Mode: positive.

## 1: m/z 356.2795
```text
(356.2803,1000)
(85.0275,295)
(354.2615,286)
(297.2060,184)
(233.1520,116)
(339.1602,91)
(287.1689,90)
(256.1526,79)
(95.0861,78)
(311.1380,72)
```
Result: Ion formula probably C20H38NO4+. Observed at 6.0 min.

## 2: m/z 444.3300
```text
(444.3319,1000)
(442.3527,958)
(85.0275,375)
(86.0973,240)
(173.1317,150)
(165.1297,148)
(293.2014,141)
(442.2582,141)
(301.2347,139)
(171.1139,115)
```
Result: Fragments with one fitting formula: 86.0973 C5H12N+. Often a marker: 86.0973 (leucine or isoleucine immonium); isomers are possible. No confident formula. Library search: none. Observed at 6.0 min.

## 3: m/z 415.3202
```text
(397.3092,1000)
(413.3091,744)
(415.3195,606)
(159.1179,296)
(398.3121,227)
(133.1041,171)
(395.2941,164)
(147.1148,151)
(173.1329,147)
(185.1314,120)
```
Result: Ion formula C27H43O3+; adduct and structure open. Observed at 6.1 min.

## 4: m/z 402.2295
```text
(402.2300,1000) <C20H36NO5S+ (precursor)>
(277.2168,520)
(125.0606,198) <C7H9O2+>
(278.2174,164)
(111.1177,152) <C8H15+>
(121.1010,149) <C9H13+>
(400.3117,144)
(399.3258,141)
(97.0645,138) <C6H9O+>
(126.0228,138) <C2H8NO3S+>
```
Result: Ion formula C20H36NO5S+; adduct and structure open. A better scan would help confirm this. (p = 0.91). Observed at 6.1 min.

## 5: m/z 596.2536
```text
(462.2680,1000)
(480.2754,580)
(498.2875,481) <C26H44NO6S+ loss of H2O4S>
(337.2559,209)
(463.2697,183)
(481.2899,160)
(126.0233,128) <C2H8NO3S+>
(499.2869,119) <C26H43O9+ loss of H3NOS2>
(593.3297,117)
(594.3470,101)
```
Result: [M+H]+ of C26H45NO10S2; a weak lead is 3-Sulfocholyltaurine, CC(CCC(=O)NCCS(=O)(=O)O)C1CCC2C3C(O)CC4CC(OS(=O)(=O)O)CCC4(C)C3CC(O)C12C or something close to it. Class: Steroids and steroid derivatives. (p = 0.51). Observed at 6.1 min.
Structure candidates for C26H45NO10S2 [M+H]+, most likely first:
3-Sulfocholyltaurine, CC(CCC(=O)NCCS(=O)(=O)O)C1CCC2C3C(O)CC4CC(OS(=O)(=O)O)CCC4(C)C3CC(O)C12C (32%)
CC(CCC(=O)NCCS(=O)(=O)O)C1CCC2C3C(OS(=O)(=O)O)CC4CC(O)CCC4(C)C3CC(O)C12C (7%)
CC(CCC(=O)NCCS(=O)(=O)O)C1CCC2C3C(OS(=O)(=O)O)C(O)C4CC(O)CCC4(C)C3CCC12C (3%)
none of these (58%)

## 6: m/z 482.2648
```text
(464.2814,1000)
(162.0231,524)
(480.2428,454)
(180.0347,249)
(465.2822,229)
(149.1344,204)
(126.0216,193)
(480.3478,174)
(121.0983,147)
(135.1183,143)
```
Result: Fragments with one fitting formula: 135.1183 C10H15+. No confident formula. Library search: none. Observed at 6.1 min.

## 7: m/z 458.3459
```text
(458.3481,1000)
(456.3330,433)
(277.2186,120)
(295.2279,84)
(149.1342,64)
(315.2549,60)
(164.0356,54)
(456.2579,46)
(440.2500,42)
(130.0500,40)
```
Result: Ion formula probably C25H48NO6+. A better scan would help confirm this. Observed at 6.2 min.

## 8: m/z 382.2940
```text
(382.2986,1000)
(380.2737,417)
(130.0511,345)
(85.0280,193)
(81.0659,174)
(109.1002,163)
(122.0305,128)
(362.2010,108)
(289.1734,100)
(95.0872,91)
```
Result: Ion formula probably C22H40NO4+. A better scan would help confirm this. Observed at 6.3 min.

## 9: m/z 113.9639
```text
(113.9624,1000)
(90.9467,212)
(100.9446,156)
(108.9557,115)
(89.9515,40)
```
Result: Reads as iron adduct ion (FeC2H4NO+). (p = 0.96). Observed at 6.4 min.

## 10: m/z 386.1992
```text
(130.0502,1000) <C5H8NO3+>
(223.1714,545) <C14H23O2+>
(386.1997,209) <C19H32NO5S+ (precursor)>
(164.0355,171) <C8H6NO3+>
(162.0175,137)
(384.3353,133)
(237.1355,94)
(165.0937,92) <C7H17O2S+>
(237.0504,90)
(133.0995,85) <C10H13+>
```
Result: Ion formula probably C19H32NO5S+. A better scan would help confirm this. (p = 0.80). Observed at 6.4 min.

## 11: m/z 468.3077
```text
(184.0734,1000) <C5H15NO4P+>
(468.3058,390) <C22H47NO7P+ (precursor)>
(241.1952,92) <C18H25+>
(124.9982,81) <C2H6O4P+>
(85.0286,77) <C4H5O2+>
(159.1151,75) <C12H15+>
(199.1480,63) <C15H19+>
(465.2780,62)
(189.1616,61)
(120.0829,59)
```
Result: Ion formula probably C22H47NO7P+. Class: Glycerophospholipids. (p = 0.87). Observed at 6.4 min.

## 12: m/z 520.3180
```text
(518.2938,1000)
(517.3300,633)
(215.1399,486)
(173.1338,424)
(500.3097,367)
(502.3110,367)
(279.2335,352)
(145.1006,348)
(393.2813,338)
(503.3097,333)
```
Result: Losses from the precursor: H2O to 502.3110, HF to 500.3097. No confident formula. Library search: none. Observed at 6.4 min.

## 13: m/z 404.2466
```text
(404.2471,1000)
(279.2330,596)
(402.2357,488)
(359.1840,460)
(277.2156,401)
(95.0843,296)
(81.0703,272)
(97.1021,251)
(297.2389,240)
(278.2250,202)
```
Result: Ion formula probably C20H38NO5S+. A better scan would help confirm this. Observed at 6.5 min.

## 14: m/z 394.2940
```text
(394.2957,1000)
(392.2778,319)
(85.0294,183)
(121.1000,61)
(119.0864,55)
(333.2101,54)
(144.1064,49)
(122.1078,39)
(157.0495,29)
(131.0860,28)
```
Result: Ion formula C23H40NO4+; adduct and structure open. Observed at 6.5 min.

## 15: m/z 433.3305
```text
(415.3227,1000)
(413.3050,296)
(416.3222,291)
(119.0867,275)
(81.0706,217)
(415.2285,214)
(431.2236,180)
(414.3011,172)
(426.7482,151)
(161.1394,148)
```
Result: Ion formula probably C27H45O4+. Some main peaks are unassigned, so the spectrum may be mixed. Observed at 6.6 min.

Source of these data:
Species: Mus musculus
MS platform: maXis
Antibiotics: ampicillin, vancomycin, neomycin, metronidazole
Extract: ethanol-water (9:1)
Genotype: Cd8a knockout
Strain: C57Bl/6
Method: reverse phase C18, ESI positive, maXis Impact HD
Health: NASH, obesity, HCC,CD8KO, ABX
Treatment: high-fat diet
Material: feces
Time: 11 months
Study: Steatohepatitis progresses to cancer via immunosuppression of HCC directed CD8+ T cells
